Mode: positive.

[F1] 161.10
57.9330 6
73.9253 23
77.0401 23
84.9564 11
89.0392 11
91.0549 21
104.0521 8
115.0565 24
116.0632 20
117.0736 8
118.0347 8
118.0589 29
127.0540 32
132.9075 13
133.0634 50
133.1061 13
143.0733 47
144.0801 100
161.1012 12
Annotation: Likely inorganic or metal-containing ion. This scan alone may not settle the call. It comes off at 4.1 min.

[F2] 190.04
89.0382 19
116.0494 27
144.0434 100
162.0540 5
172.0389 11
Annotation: Likely inorganic or metal-containing ion. This scan alone may not settle the call. It comes off at 4.1 min.

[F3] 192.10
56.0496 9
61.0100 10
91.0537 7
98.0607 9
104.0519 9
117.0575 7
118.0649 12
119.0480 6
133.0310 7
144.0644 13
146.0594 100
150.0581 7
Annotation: Small ions: 118.0649 C8H8N+, 56.0496 C3H6N+. No confident formula. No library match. It comes off at 4.1 min.

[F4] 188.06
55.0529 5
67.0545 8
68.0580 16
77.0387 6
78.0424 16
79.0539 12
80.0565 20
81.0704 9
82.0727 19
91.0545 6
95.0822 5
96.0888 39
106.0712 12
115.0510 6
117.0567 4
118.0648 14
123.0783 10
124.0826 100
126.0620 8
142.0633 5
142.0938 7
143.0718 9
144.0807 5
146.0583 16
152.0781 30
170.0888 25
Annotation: Likely inorganic or metal-containing ion. This scan alone may not settle the call. It comes off at 4.2 min.

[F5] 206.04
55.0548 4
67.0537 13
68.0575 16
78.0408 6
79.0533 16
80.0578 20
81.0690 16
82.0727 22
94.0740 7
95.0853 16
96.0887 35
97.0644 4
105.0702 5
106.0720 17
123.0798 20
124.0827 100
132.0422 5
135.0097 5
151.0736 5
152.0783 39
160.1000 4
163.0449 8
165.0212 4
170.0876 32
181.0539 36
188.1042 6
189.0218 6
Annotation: Likely siloxane background ion. This scan alone may not settle the call. It comes off at 4.2 min.

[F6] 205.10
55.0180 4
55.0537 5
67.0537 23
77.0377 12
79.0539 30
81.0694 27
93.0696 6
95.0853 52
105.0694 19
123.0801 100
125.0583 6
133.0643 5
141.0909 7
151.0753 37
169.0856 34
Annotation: Small ions: 141.0909 C8H13O2+, 95.0853 C7H11+, 81.0694 C6H9+, 79.0539 C6H7+. No confident formula. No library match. It comes off at 4.2 min.

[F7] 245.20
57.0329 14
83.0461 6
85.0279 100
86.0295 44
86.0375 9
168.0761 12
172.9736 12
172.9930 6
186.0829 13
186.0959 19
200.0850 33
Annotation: Likely inorganic or metal-containing ion. This scan alone may not settle the call. It comes off at 4.2 min.

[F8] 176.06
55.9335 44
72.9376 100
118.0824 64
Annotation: Likely inorganic or metal-containing ion. This scan alone may not settle the call. It comes off at 4.2 min.

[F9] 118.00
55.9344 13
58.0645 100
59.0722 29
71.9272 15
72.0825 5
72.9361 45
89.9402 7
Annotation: Likely inorganic or metal-containing ion. It comes off at 4.3 min.

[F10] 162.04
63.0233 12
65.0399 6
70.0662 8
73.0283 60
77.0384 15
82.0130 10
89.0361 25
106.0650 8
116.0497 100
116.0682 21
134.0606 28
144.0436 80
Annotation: Small ions: 73.0283 C3H5O2+. No confident formula. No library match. It comes off at 4.4 min.

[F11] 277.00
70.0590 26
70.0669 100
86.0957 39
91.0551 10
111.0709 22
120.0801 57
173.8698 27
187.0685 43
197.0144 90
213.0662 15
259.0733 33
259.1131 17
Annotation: Likely inorganic or metal-containing ion. This scan alone may not settle the call. It comes off at 4.4 min.

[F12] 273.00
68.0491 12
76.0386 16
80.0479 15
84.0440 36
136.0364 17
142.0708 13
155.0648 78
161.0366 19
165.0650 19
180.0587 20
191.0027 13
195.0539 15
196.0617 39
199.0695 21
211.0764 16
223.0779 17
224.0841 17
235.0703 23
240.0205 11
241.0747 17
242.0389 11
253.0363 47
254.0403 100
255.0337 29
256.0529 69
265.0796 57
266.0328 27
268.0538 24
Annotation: Likely inorganic or metal-containing ion. This scan alone may not settle the call. It comes off at 4.4 min.

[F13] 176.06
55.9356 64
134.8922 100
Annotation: Likely inorganic or metal-containing ion. This scan alone may not settle the call. It comes off at 4.5 min.

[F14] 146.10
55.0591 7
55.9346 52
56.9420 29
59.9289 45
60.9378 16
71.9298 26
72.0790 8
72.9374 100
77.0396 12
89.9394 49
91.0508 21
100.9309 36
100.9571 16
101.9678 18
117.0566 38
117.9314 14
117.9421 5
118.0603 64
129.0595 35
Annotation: Likely inorganic or metal-containing ion. This scan alone may not settle the call. It comes off at 4.6 min.

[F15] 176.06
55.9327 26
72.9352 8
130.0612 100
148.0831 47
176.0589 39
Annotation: Likely inorganic or metal-containing ion. This scan alone may not settle the call. It comes off at 4.6 min.

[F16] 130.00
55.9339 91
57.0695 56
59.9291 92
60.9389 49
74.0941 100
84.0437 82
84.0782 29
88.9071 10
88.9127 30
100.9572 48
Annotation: Likely inorganic or metal-containing ion. It comes off at 4.6 min.

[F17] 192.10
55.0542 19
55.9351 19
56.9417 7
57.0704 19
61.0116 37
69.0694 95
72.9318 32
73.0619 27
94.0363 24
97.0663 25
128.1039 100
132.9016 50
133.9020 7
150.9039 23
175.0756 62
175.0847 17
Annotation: Likely inorganic or metal-containing ion. This scan alone may not settle the call. It comes off at 4.7 min.

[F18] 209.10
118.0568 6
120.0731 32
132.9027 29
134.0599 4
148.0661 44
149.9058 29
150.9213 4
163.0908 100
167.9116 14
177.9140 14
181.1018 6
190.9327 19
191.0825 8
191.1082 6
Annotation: Likely inorganic or metal-containing ion. This scan alone may not settle the call. It comes off at 4.7 min.

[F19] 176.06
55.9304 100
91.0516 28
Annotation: Likely inorganic or metal-containing ion. This scan alone may not settle the call. It comes off at 4.7 min.

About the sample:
Organism: Mus musculus
Acquired on: ABI Sciex 5600 TripleTOF
Study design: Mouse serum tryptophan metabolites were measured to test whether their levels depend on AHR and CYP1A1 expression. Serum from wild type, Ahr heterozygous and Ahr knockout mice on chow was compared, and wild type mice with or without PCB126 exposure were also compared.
Material: serum
Treatment: none (chow diet)
Genotype: wild type
This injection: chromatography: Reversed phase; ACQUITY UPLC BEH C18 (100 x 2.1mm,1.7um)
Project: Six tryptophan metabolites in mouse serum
